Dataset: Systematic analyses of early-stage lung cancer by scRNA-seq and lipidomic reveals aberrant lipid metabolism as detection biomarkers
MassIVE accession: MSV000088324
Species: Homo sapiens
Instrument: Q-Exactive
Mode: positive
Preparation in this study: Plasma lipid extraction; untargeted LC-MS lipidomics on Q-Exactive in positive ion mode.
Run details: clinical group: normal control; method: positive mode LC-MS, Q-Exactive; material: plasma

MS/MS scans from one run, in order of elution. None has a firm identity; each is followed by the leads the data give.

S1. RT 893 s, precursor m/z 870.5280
184.074 : 999 / 367.336 : 550 / 95.086 : 434 <C7H11+> / 277.216 : 434 / 381.196 : 326 / 383.194 : 316 / 81.071 : 299 <C6H9+> / 403.312 : 250 / 86.097 : 233 <C5H12N+> / 107.086 : 222 <C8H11+> / 109.102 : 201 <C8H13+> / 93.071 : 198 <C7H9+> / 69.071 : 179 <C5H9+> / 159.117 : 174 <C12H15+> / 111.117 : 170 <C8H15+> / 133.101 : 169 <C10H13+> / 121.101 : 167 <C9H13+> / 83.086 : 153 <C6H11+> / 97.102 : 149 <C7H13+> / 145.101 : 141 <C11H13+> / 105.070 : 140 <C8H9+> / 147.117 : 137 <C11H15+> / 135.117 : 134 <C10H15+> / 131.086 : 131 <C10H11+> / 415.220 : 130 / 71.086 : 127 <C5H11+> / 119.086 : 123 <C9H11+> / 413.223 : 121 <C23H35NaO3P+> / 382.199 : 119 / 67.055 : 118 <C5H7+> / 368.339 : 118 / 309.242 : 116 / 125.000 : 111 / 85.102 : 106 <C6H13+> / 123.117 : 104 <C9H15+> / 201.164 : 101
Interpretation: Best ion formula, uncertain: C47H78NNaO10P+. Another ion of the same compound would help confirm this. (p = 0.51)

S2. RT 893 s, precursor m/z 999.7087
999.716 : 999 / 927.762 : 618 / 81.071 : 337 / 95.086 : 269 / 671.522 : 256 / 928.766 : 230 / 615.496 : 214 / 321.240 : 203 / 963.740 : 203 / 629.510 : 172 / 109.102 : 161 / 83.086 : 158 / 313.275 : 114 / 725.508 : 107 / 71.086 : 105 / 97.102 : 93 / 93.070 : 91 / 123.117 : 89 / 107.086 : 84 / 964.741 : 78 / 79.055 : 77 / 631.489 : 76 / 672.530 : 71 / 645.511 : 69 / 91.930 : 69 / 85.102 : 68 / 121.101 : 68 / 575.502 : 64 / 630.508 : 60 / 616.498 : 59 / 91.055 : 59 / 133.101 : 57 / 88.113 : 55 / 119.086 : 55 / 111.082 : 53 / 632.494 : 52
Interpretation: Precursor loses HCl to 963.740. Low-mass fragments fit 133.101 C10H13+, 123.117 C9H15+, 121.101 C9H13+, 119.086 C9H11+, 111.082 C7H11O+, 109.102 C8H13+, 107.086 C8H11+, 97.102 C7H13+, 95.086 C7H11+, 93.070 C7H9+, 91.055 C7H7+, 88.113 C5H14N+, 85.102 C6H13+, 83.086 C6H11+, 81.071 C6H9+, 79.055 C6H7+, 71.086 C5H11+.

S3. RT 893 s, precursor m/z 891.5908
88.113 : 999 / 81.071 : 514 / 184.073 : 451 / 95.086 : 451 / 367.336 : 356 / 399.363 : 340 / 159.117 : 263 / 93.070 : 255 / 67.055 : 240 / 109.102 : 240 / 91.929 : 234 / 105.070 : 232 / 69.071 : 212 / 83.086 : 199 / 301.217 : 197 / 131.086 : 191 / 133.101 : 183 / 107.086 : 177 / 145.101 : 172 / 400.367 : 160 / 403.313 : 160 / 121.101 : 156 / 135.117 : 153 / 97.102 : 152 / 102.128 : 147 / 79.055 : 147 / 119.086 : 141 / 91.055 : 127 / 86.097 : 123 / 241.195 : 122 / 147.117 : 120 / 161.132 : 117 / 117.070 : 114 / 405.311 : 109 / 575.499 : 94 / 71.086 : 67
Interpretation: Low-mass fragments fit 159.117 C12H15+, 147.117 C11H15+, 145.101 C11H13+, 135.117 C10H15+, 133.101 C10H13+, 131.086 C10H11+, 121.101 C9H13+, 119.086 C9H11+, 117.070 C9H9+, 109.102 C8H13+, 107.086 C8H11+, 105.070 C8H9+, 102.128 C6H16N+, 97.102 C7H13+, 95.086 C7H11+, 93.070 C7H9+, 91.055 C7H7+, 88.113 C5H14N+, 86.097 C5H12N+, 83.086 C6H11+, 81.071 C6H9+, 79.055 C6H7+, 71.086 C5H11+, 69.071 C5H9+, 67.055 C5H7+.

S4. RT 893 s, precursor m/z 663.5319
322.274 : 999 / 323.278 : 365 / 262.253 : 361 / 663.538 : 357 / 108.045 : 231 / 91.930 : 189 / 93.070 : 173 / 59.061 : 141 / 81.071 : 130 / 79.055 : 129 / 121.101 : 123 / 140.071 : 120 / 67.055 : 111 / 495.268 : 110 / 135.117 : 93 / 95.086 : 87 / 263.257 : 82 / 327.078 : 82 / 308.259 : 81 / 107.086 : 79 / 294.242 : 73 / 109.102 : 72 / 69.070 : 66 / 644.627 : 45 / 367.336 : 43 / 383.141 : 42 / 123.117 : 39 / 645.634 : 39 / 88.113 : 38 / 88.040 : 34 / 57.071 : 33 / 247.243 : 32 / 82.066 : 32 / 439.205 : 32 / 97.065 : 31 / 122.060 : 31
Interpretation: Low-mass fragments fit 135.117 C10H15+, 121.101 C9H13+, 109.102 C8H13+, 107.086 C8H11+, 95.086 C7H11+, 93.070 C7H9+, 81.071 C6H9+, 79.055 C6H7+, 69.070 C5H9+, 67.055 C5H7+, 59.061 C2H7N2+.

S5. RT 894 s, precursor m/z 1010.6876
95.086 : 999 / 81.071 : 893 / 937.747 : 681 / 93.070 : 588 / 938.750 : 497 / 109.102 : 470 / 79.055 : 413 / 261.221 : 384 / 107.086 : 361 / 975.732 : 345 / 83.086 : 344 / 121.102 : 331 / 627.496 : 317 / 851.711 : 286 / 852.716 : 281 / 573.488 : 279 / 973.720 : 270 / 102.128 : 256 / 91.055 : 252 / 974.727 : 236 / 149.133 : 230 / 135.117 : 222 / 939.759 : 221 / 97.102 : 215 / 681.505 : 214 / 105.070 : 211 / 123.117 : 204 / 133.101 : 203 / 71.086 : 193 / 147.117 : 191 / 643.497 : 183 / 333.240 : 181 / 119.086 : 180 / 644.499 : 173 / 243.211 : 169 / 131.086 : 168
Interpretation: Low-mass fragments fit 149.133 C11H17+, 147.117 C11H15+, 135.117 C10H15+, 133.101 C10H13+, 131.086 C10H11+, 123.117 C9H15+, 121.102 C9H13+, 119.086 C9H11+, 109.102 C8H13+, 107.086 C8H11+, 105.070 C8H9+, 102.128 C6H16N+, 97.102 C7H13+, 95.086 C7H11+, 93.070 C7H9+, 91.055 C7H7+, 83.086 C6H11+, 81.071 C6H9+, 79.055 C6H7+, 71.086 C5H11+.

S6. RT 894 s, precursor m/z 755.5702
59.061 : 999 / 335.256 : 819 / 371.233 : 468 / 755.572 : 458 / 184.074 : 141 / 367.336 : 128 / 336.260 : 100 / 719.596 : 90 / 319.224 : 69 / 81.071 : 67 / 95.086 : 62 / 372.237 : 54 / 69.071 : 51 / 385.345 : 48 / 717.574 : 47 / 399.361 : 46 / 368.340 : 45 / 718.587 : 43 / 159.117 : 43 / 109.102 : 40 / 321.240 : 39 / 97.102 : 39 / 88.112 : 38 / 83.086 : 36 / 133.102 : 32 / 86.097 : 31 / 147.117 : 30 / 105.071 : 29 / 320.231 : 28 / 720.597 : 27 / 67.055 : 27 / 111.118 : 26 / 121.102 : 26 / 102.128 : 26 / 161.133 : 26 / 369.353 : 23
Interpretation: Low-mass fragments fit 95.086 C7H11+, 81.071 C6H9+, 69.071 C5H9+, 59.061 C2H7N2+. Formula candidates: C42H80N2O7P+ (score 0.21, explains 93%).

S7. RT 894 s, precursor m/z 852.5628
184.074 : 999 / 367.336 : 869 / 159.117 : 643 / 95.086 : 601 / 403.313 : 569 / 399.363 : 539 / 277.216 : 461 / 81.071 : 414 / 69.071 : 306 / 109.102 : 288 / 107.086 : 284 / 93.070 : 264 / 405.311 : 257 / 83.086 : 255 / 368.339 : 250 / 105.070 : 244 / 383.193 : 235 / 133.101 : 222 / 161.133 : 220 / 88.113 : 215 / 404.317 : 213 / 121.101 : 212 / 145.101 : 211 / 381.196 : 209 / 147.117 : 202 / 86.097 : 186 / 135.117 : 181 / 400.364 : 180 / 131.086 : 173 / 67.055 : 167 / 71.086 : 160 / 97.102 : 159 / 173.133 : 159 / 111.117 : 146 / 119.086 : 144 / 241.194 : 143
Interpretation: Low-mass fragments fit 173.133 C13H17+, 161.133 C12H17+, 159.117 C12H15+, 147.117 C11H15+, 145.101 C11H13+, 135.117 C10H15+, 133.101 C10H13+, 131.086 C10H11+, 121.101 C9H13+, 119.086 C9H11+, 111.117 C8H15+, 109.102 C8H13+, 107.086 C8H11+, 105.070 C8H9+, 97.102 C7H13+, 95.086 C7H11+, 93.070 C7H9+, 88.113 C5H14N+, 86.097 C5H12N+, 83.086 C6H11+, 81.071 C6H9+, 71.086 C5H11+, 69.071 C5H9+, 67.055 C5H7+.

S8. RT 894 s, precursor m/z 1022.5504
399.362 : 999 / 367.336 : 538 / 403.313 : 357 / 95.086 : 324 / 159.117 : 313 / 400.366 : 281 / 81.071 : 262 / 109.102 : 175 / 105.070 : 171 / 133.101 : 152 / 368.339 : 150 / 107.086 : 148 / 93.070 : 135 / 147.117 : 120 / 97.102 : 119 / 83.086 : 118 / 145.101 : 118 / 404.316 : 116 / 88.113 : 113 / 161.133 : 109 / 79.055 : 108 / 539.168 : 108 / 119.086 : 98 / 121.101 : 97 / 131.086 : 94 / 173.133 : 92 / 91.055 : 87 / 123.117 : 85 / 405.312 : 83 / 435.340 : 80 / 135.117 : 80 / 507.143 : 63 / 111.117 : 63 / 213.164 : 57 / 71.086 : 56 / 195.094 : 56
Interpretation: Low-mass fragments fit 161.133 C12H17+, 159.117 C12H15+, 145.101 C11H13+, 135.117 C10H15+, 133.101 C10H13+, 131.086 C10H11+, 123.117 C9H15+, 121.101 C9H13+, 119.086 C9H11+, 111.117 C8H15+, 109.102 C8H13+, 107.086 C8H11+, 105.070 C8H9+, 97.102 C7H13+, 95.086 C7H11+, 93.070 C7H9+, 91.055 C7H7+, 88.113 C5H14N+, 83.086 C6H11+, 81.071 C6H9+, 79.055 C6H7+, 71.086 C5H11+.

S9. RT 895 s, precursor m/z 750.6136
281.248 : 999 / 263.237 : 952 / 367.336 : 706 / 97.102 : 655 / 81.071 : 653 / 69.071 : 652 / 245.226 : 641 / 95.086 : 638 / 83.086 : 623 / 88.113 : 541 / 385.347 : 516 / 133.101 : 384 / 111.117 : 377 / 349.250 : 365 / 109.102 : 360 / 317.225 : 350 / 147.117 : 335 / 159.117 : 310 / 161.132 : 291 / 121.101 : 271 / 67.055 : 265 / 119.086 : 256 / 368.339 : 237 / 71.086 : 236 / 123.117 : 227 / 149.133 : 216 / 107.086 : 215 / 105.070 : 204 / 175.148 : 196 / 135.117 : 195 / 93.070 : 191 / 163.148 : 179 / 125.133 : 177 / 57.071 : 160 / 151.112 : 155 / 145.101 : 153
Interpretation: Low-mass fragments fit 149.133 C11H17+, 147.117 C11H15+, 145.101 C11H13+, 135.117 C10H15+, 133.101 C10H13+, 125.133 C9H17+, 123.117 C9H15+, 121.101 C9H13+, 119.086 C9H11+, 111.117 C8H15+, 109.102 C8H13+, 107.086 C8H11+, 105.070 C8H9+, 97.102 C7H13+, 95.086 C7H11+, 93.070 C7H9+, 88.113 C5H14N+, 83.086 C6H11+, 81.071 C6H9+, 71.086 C5H11+, 69.071 C5H9+, 67.055 C5H7+, 57.071 C4H9+. Formula candidates: C45H85NO5P+ (score 0.17, explains 100%).

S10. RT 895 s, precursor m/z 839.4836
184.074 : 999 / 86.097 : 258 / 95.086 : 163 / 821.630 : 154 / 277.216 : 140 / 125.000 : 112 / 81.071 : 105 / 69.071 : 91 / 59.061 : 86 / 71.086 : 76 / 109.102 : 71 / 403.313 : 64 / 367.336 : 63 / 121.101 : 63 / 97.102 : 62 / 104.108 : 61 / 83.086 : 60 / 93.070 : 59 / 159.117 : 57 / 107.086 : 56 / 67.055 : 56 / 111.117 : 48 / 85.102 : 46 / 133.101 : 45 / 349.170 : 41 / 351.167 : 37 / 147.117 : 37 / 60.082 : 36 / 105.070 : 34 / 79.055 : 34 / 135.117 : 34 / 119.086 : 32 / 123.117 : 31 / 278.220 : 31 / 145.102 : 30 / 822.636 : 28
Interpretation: Low-mass fragments fit 121.101 C9H13+, 109.102 C8H13+, 107.086 C8H11+, 104.108 C5H14NO+, 97.102 C7H13+, 95.086 C7H11+, 93.070 C7H9+, 86.097 C5H12N+, 83.086 C6H11+, 81.071 C6H9+, 71.086 C5H11+, 69.071 C5H9+, 67.055 C5H7+, 59.061 C2H7N2+.

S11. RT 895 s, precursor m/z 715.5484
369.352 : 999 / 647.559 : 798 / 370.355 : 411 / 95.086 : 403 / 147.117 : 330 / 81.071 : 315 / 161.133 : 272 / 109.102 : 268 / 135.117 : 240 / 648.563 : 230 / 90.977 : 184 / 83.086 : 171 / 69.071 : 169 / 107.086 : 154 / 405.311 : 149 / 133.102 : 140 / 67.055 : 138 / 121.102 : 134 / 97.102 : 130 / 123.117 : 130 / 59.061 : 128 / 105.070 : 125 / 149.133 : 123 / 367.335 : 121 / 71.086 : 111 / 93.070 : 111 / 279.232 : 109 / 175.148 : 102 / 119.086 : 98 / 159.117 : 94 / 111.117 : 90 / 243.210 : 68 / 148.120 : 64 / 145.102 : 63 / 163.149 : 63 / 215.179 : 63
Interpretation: Low-mass fragments fit 163.149 C12H19+, 161.133 C12H17+, 159.117 C12H15+, 149.133 C11H17+, 147.117 C11H15+, 145.102 C11H13+, 135.117 C10H15+, 133.102 C10H13+, 123.117 C9H15+, 121.102 C9H13+, 119.086 C9H11+, 111.117 C8H15+, 109.102 C8H13+, 107.086 C8H11+, 105.070 C8H9+, 97.102 C7H13+, 95.086 C7H11+, 93.070 C7H9+, 83.086 C6H11+, 81.071 C6H9+, 71.086 C5H11+, 69.071 C5H9+, 67.055 C5H7+, 59.061 C2H7N2+. Formula candidates: C39H75N2O9+ (score 0.11, explains 91%).

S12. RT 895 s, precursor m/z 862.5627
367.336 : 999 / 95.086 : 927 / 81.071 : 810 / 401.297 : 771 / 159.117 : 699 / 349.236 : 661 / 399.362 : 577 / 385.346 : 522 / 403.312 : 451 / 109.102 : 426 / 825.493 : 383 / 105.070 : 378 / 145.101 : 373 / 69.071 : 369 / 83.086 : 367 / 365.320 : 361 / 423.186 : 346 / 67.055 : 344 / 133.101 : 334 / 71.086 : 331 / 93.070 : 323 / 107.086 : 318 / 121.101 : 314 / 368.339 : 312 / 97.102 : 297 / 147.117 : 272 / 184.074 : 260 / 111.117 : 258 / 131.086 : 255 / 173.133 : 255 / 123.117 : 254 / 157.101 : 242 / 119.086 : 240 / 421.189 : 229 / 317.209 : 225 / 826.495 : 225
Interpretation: Low-mass fragments fit 159.117 C12H15+, 157.101 C12H13+, 145.101 C11H13+, 133.101 C10H13+, 131.086 C10H11+, 123.117 C9H15+, 121.101 C9H13+, 119.086 C9H11+, 111.117 C8H15+, 109.102 C8H13+, 107.086 C8H11+, 105.070 C8H9+, 97.102 C7H13+, 95.086 C7H11+, 93.070 C7H9+, 83.086 C6H11+, 81.071 C6H9+, 71.086 C5H11+, 69.071 C5H9+, 67.055 C5H7+.

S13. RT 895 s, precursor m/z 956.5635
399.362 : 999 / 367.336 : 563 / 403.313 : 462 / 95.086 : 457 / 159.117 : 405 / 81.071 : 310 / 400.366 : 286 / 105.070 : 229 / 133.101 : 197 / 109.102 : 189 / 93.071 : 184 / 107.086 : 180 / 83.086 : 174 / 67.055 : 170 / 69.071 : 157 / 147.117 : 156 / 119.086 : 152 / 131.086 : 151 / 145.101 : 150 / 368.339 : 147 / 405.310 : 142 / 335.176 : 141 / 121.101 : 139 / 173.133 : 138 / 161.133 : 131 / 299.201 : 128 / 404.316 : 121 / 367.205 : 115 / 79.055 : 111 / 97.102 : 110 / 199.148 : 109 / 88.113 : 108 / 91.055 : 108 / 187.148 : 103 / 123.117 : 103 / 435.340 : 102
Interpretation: Low-mass fragments fit 145.101 C11H13+, 133.101 C10H13+, 131.086 C10H11+, 123.117 C9H15+, 121.101 C9H13+, 119.086 C9H11+, 109.102 C8H13+, 107.086 C8H11+, 105.070 C8H9+, 97.102 C7H13+, 95.086 C7H11+, 93.071 C7H9+, 91.055 C7H7+, 88.113 C5H14N+, 83.086 C6H11+, 81.071 C6H9+, 79.055 C6H7+, 69.071 C5H9+, 67.055 C5H7+.

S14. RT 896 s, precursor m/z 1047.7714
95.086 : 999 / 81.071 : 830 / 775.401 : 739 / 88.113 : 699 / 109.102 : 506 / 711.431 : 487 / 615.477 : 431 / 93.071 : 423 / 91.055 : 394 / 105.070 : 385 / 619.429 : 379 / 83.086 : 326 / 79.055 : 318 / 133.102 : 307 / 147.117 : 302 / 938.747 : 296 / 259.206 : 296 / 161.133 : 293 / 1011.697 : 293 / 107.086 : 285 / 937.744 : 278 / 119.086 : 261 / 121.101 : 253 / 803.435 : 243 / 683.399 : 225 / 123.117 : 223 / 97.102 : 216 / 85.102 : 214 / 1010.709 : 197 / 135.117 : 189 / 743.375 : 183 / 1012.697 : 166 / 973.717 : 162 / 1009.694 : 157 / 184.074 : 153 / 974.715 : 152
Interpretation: Low-mass fragments fit 161.133 C12H17+, 147.117 C11H15+, 135.117 C10H15+, 133.102 C10H13+, 123.117 C9H15+, 121.101 C9H13+, 119.086 C9H11+, 109.102 C8H13+, 107.086 C8H11+, 105.070 C8H9+, 97.102 C7H13+, 95.086 C7H11+, 93.071 C7H9+, 91.055 C7H7+, 88.113 C5H14N+, 85.102 C6H13+, 83.086 C6H11+, 81.071 C6H9+, 79.055 C6H7+.

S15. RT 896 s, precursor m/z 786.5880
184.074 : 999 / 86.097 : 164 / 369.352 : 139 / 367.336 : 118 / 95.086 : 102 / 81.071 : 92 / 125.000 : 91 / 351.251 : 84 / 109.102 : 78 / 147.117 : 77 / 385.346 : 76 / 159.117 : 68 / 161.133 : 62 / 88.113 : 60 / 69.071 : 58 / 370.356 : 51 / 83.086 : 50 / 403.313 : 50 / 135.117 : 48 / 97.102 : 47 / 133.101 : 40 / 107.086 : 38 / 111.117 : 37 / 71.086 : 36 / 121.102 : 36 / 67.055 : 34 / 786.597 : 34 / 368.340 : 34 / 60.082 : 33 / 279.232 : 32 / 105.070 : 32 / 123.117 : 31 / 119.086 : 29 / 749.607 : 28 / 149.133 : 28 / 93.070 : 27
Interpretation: Low-mass fragments fit 159.117 C12H15+, 147.117 C11H15+, 109.102 C8H13+, 95.086 C7H11+, 88.113 C5H14N+, 86.097 C5H12N+, 83.086 C6H11+, 81.071 C6H9+, 69.071 C5H9+.

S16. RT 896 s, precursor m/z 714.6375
369.352 : 999 <C27H45+> / 147.117 : 254 <C11H15+> / 161.133 : 210 <C12H17+> / 95.086 : 209 <C7H11+> / 647.560 : 207 / 109.102 : 199 <C8H13+> / 370.355 : 197 / 135.117 : 169 <C10H15+> / 81.071 : 169 <C6H9+> / 175.148 : 104 <C13H19+> / 149.133 : 97 <C11H17+> / 83.086 : 93 <C6H11+> / 69.071 : 90 <C5H9+> / 107.086 : 89 <C8H11+> / 121.101 : 86 <C9H13+> / 97.102 : 76 <C7H13+> / 123.117 : 76 <C9H15+> / 133.102 : 75 <C10H13+> / 59.061 : 73 / 279.232 : 70 <C18H31O2+> / 159.117 : 69 <C12H15+> / 105.070 : 67 <C8H9+> / 403.312 : 66 / 71.086 : 66 <C5H11+> / 67.055 : 65 <C5H7+> / 111.117 : 65 <C8H15+> / 93.070 : 64 <C7H9+> / 119.086 : 61 <C9H11+> / 243.211 : 57 <C18H27+> / 367.336 : 53 <C27H43+> / 215.180 : 53 <C16H23+> / 88.113 : 47 / 203.180 : 45 <C15H23+> / 404.317 : 41 <C25H42NO3+> / 405.310 : 40 / 189.165 : 39
Interpretation: Best ion formula, uncertain: C46H84NO4+. (p = 0.76)
